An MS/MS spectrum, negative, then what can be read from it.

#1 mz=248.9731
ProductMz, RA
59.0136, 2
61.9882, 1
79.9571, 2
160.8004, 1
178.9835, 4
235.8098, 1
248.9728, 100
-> Likely inorganic or metal-containing ion. A better scan would help confirm this. Estimated probability 0.78. RT = 14.6 min Collision energy 35.

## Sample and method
Organism: Homo sapiens
MS platform: Thermo Orbitrap Fusion Lumos Tribrid
Study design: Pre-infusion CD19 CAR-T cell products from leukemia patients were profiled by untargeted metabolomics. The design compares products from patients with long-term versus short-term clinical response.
Sample: method: HILIC negative mode; clinical group: leukemia; material: pre-infusion CD19 CAR-T cells; outcome: Long term responders; sample source: CAR-T cells
Study: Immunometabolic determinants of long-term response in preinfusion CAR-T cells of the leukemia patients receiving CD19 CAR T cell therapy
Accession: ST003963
